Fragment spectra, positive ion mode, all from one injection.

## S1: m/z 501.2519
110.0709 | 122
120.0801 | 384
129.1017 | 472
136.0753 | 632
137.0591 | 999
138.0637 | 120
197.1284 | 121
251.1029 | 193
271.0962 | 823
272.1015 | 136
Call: Small ions: 136.0753 C8H10NO+, 120.0801 C8H10N+. Often a marker: 136.0753 (tyrosine immonium), 120.0801 (phenylalanine immonium); isomers are possible. Elutes at 207 s.

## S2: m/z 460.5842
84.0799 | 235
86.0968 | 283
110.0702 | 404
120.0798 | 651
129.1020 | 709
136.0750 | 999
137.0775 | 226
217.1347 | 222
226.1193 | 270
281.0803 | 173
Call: Small ions: 129.1020 C6H13N2O+, 120.0798 C8H10N+, 110.0702 C5H8N3+, 86.0968 C5H12N+, 84.0799 C5H10N+. Often a marker: 120.0798 (phenylalanine immonium), 110.0702 (histidine immonium), 86.0968 (leucine or isoleucine immonium); isomers are possible. Elutes at 207 s.

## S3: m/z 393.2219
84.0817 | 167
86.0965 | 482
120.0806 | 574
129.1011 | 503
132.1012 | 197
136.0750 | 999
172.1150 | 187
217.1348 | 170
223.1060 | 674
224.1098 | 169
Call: Small ions: 120.0806 C8H10N+, 86.0965 C5H12N+. Often a marker: 120.0806 (phenylalanine immonium), 86.0965 (leucine or isoleucine immonium); isomers are possible. Elutes at 211 s.

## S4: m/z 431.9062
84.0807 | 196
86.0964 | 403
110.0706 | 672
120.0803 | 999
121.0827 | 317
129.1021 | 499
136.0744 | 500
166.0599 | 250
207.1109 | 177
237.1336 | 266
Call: Small ions: 129.1021 C6H13N2O+, 120.0803 C8H10N+, 110.0706 C5H8N3+, 86.0964 C5H12N+, 84.0807 C5H10N+. Often a marker: 120.0803 (phenylalanine immonium), 110.0706 (histidine immonium), 86.0964 (leucine or isoleucine immonium); isomers are possible. Elutes at 211 s.

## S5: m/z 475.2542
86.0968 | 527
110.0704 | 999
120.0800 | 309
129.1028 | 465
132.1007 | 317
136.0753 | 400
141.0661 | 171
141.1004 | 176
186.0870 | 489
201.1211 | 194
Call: Small ions: 120.0800 C8H10N+, 110.0704 C5H8N3+, 86.0968 C5H12N+. Often a marker: 120.0800 (phenylalanine immonium), 110.0704 (histidine immonium), 86.0968 (leucine or isoleucine immonium); isomers are possible. Elutes at 212 s.

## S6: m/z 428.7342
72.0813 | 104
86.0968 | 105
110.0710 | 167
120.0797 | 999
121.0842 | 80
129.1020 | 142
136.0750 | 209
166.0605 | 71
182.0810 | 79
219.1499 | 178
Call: Small ions: 129.1020 C6H13N2O+, 120.0797 C8H10N+, 86.0968 C5H12N+, 72.0813 C4H10N+. Often a marker: 120.0797 (phenylalanine immonium); isomers are possible. Elutes at 213 s.

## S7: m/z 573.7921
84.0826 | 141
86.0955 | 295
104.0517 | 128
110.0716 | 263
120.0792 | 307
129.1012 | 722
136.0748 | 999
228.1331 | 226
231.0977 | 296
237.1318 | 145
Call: Small ions: 86.0955 C5H12N+. Often a marker: 86.0955 (leucine or isoleucine immonium); isomers are possible. Elutes at 215 s.

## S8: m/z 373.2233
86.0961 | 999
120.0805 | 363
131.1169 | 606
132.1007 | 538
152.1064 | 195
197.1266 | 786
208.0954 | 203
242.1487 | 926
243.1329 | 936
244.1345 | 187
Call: Small ions: 120.0805 C8H10N+, 86.0961 C5H12N+. Often a marker: 120.0805 (phenylalanine immonium), 86.0961 (leucine or isoleucine immonium); isomers are possible. Elutes at 216 s.

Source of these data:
Source given for the study: food metagenome
Instrument: maXis
Setting: solid material, frozen
Method: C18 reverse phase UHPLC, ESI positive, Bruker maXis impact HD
Food category: food_source_plant
Material: Hot_pepper_sauce
Extract: ethanol-water (19:1)
Data set: GFOP - Food - Beverage - Data set 1
